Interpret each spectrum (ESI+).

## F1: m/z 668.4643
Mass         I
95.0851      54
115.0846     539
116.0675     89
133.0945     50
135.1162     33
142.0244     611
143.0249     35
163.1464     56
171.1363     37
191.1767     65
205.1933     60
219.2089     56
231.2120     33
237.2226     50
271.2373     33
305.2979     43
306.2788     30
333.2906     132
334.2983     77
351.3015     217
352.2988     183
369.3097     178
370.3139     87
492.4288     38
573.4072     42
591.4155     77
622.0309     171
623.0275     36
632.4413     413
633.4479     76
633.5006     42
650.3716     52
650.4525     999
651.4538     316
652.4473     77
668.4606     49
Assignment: Neutral losses: H2O to 650.4525, 2 H2O to 632.4413. Retention time: 437 s.

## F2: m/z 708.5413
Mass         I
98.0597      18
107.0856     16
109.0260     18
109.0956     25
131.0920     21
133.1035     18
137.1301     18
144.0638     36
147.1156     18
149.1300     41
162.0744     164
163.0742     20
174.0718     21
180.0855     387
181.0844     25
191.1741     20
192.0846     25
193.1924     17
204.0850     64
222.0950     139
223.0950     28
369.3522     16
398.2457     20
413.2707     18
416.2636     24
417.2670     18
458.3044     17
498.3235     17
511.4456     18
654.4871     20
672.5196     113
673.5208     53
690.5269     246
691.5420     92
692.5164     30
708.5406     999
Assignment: Tentatively Bacteriohopanetetrol carbapseudopentose ether, CC(CCC(O)C(O)C(O)COC1C(N)C(O)C(O)C1(O)CO)C1CCC2(C)C1CCC1(C)C2CCC2C3(C)CCCC(C)(C)C3CCC21C or a related isomer (C41H73NO8, [M+H]+). Class: Prenol lipids. This scan alone may not settle the call. Retention time: 448 s.
Chance of each structure for C41H73NO8 [M+H]+: Bacteriohopanetetrol carbapseudopentose ether, CC(CCC(O)C(O)C(O)COC1C(N)C(O)C(O)C1(O)CO)C1CCC2(C)C1CCC1(C)C2CCC2C3(C)CCCC(C)(C)C3CCC21C (0.35); Bacteriohopanetetrol glucosamine, CC(CCC(O)C(O)C(O)COC1OC(CO)C(O)C(O)C1N)C1CCC2(C)C1CCC1(C)C2CCC2C3(C)CCCC(C)(C)C3CCC21C (0.08); CC(CCC(O)C(O)C(O)COC1OC(CN)C(O)C(O)C1O)C1CCC2(C)C1CCC1(C)C2CCC2C3(C)CCCC(C)(C)C3CCC21C (0.03); not listed (0.54)

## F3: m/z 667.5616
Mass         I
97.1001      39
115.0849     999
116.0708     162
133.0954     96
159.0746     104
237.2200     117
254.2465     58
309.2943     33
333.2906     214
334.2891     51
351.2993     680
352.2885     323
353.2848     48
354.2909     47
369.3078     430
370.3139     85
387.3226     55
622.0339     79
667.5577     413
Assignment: Assigned ions: 351.2993 C21H39N2O2+, 333.2906 C21H37N2O+, 237.2200 C16H29O+, 116.0708 C5H10NO2+. Ion C39H75N2O6+, likely [M+H]+ of C39H74N2O6; structure open. Retention time: 475 s.

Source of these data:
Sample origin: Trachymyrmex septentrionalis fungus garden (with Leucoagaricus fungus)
Mass spectrometer: maXis
Study design: Fungus gardens of the ant Trachymyrmex septentrionalis were collected from colonies at several sites and extracted with dichloromethane-methanol. The study is a survey of fungus garden chemistry by LC-MS/MS, with solvent blanks and standard mixes as controls.
This injection: latitude and longitude as deposited: 34.92 N, 79.35 W; extract: dichloromethane-methanol 2:1; setting: North Carolina (colony collection site); material: fungus garden; method: UPLC C18 reversed phase, maXis Q-TOF, ESI positive; health: healthy
Data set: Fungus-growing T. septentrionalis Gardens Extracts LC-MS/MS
